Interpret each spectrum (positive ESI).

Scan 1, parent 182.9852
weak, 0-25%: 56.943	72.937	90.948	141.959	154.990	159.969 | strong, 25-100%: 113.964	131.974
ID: Reads as inorganic or metal-containing ion. Confidence 0.80. Retention time: 4.4 min.

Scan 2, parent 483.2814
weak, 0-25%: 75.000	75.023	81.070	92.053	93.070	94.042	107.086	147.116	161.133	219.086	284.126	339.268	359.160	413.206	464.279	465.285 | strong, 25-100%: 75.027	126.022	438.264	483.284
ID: Tentative composition C26H40N2NaO5+. Another ion of the same compound would help confirm this. Confidence 0.80. Retention time: 4.7 min.

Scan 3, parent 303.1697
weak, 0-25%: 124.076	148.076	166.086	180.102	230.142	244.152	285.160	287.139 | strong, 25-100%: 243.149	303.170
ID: [M+H]+ of C17H22N2O3; a weak lead is CCC1=C(C)C(=O)NC1=Cc1[nH]c(C)c(CCC(=O)O)c1C or something close to it. Likely class: Tetrapyrroles and derivatives. Confidence 0.52. Retention time: 4.5 min.
Chance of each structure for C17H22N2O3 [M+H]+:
  CCC1=C(C)C(=O)NC1=Cc1[nH]c(C)c(CCC(=O)O)c1C: 0.29
  CCC1=C(CC)C(=Cc2[nH]cc(CCC(=O)O)c2C)NC1=O: 0.05
  CCC1=C(C)C(=O)NC1=Cc1cc(C)c(CCCC(=O)O)[nH]1: 0.04
  none of these: 0.62

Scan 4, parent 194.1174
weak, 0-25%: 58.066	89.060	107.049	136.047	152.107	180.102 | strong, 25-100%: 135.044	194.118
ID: Assigned ions: 152.107 C9H14NO+, 135.044 C8H7O2+, 58.066 C3H8N+. [M]+ of C11H16NO2; best candidate, uncertain: (4-carboxyphenyl)methyl-trimethylazanium, C[N+](C)(C)Cc1ccc(C(=O)O)cc1. Confidence 0.58. Retention time: 4.6 min.
Chance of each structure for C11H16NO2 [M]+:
  (4-carboxyphenyl)methyl-trimethylazanium, C[N+](C)(C)Cc1ccc(C(=O)O)cc1: 0.58
  (3-carboxyphenyl)methyl-trimethylazanium, C[N+](C)(C)Cc1cccc(C(=O)O)c1: 0.06
  none of these: 0.36

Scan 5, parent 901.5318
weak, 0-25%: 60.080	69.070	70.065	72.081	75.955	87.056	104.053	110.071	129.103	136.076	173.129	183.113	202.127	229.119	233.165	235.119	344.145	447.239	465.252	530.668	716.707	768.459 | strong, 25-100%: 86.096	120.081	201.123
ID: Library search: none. No formula scored well. By mass alone: 173.129 C8H17N2O2+, 129.103 C6H13N2O+, 120.081 C8H10N+, 110.071 C5H8N3+, 86.096 C5H12N+, 72.081 C4H10N+, 70.065 C4H8N+. Commonly read as 120.081 (phenylalanine immonium), 86.096 (leucine or isoleucine immonium), though other structures fit. Retention time: 4.6 min.

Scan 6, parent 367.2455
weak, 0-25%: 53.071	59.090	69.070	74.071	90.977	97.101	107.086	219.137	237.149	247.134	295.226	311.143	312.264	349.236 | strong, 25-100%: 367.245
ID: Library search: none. Formula candidates: C17H31N6O3+ (67% of fragment height). Mass differences fit H2O to 349.236. By mass alone: 107.086 C8H11+, 97.101 C7H13+, 74.071 C2H8N3+, 69.070 C5H9+. Retention time: 4.7 min.

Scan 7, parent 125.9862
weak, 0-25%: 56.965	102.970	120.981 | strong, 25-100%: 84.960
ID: Likely calcium adduct ion: CaC3H4NO2+. Confidence 0.65. Retention time: 4.5 min.

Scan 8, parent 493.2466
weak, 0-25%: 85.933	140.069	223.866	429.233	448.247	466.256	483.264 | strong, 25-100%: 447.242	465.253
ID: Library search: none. Formula candidates: C23H41O9S+ (69% of fragment height). Mass differences fit CO to 465.253, CH2O2 to 447.242, CH2O2 + H2O to 429.233. Retention time: 4.5 min.

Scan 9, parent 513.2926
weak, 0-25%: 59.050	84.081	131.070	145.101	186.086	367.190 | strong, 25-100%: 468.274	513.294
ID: Tentative composition C27H42N2NaO6+. Another ion of the same compound would help confirm this. Confidence 0.76. Retention time: 4.6 min.

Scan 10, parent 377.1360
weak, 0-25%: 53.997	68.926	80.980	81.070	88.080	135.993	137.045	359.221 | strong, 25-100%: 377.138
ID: Tentative composition C21H22NaO5+. This scan alone may not settle the call. Retention time: 4.7 min.

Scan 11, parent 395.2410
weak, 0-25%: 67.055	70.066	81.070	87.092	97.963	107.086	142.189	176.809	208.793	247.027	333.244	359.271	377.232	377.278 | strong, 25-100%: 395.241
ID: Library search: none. No formula scored well. Mass differences fit H2O to 377.232. By mass alone: 107.086 C8H11+, 87.092 C4H11N2+, 81.070 C6H9+, 70.066 C4H8N+, 67.055 C5H7+. Commonly read as 70.066 (proline immonium), though other structures fit. Retention time: 4.5 min.

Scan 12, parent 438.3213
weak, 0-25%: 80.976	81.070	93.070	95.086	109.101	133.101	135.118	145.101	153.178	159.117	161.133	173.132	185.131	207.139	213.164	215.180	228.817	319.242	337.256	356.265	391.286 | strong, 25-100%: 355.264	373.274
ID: Tentative composition C25H44NO5+. Confidence 0.59. Retention time: 4.6 min.

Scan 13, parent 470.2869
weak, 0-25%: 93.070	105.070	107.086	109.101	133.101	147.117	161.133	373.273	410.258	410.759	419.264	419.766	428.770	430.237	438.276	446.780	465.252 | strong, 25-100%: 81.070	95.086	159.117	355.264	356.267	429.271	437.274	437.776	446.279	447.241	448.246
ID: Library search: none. No formula scored well. By mass alone: 161.133 C12H17+, 159.117 C12H15+, 147.117 C11H15+, 133.101 C10H13+, 109.101 C8H13+, 105.070 C8H9+, 95.086 C7H11+, 81.070 C6H9+. Retention time: 4.6 min.

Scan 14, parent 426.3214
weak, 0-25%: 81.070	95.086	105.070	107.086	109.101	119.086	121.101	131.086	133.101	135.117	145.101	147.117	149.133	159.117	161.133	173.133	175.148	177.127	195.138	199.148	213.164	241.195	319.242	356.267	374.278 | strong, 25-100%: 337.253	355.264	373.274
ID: Main product ions: 373.274 C24H37O3+, 355.264 C24H35O2+, 337.253 C24H33O+. Likely Muricholic acid, CC(CCC(=O)O)C1CCC2C3C(O)C(O)C4CC(O)CCC4(C)C3CCC12C (C24H40O5, [M+NH4]+). Likely class: Steroids and steroid derivatives. Confidence 0.73. Retention time: 4.5 min.
Chance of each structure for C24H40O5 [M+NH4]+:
  Muricholic acid, CC(CCC(=O)O)C1CCC2C3C(O)C(O)C4CC(O)CCC4(C)C3CCC12C: 0.73
  CC(CCC(=O)O)C1CCC2C3C(O)CC4CC(O)CCC4(C)C3C(O)CC12C: 0.05
  none of these: 0.22

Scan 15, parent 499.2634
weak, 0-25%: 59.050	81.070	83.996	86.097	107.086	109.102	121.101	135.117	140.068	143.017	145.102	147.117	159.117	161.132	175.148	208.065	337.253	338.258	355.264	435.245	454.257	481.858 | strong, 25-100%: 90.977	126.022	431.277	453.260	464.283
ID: Tentative composition C27H40NaO7+. This scan alone may not settle the call. Some main peaks are unassigned, so the spectrum may be mixed. Retention time: 4.6 min.

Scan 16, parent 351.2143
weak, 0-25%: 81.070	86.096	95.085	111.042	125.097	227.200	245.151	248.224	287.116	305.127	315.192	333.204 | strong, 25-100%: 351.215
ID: Main product ions: 333.204 C18H30NaO4+, 245.151 C14H22NaO2+, 227.200 C14H27O2+, 111.042 C4H8NaO2+, 95.085 C7H11+, 81.070 C6H9+. C18H32NaO5+; most likely C18H32O5 as [M+Na]+. No structure assigned. Confidence 0.83. Retention time: 4.5 min.

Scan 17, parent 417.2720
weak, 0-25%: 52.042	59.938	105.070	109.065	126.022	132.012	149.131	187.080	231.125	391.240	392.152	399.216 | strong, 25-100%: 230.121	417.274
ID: Ion formula C22H38N2NaO4+; adduct and structure open. Another ion of the same compound would help confirm this. Retention time: 4.5 min.

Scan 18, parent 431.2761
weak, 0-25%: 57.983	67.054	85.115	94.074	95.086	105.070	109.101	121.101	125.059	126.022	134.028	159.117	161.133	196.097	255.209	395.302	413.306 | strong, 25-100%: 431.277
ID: Ion formula C24H40NaO5+; adduct and structure open. This scan alone may not settle the call. Retention time: 4.7 min.

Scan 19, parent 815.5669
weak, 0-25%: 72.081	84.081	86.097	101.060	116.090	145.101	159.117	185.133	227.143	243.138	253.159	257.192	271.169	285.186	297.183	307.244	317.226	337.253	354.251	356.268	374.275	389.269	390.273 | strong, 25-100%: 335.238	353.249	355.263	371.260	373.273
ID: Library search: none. No formula scored well. By mass alone: 159.117 C12H15+, 145.101 C11H13+, 84.081 C5H10N+, 72.081 C4H10N+. Retention time: 4.6 min.
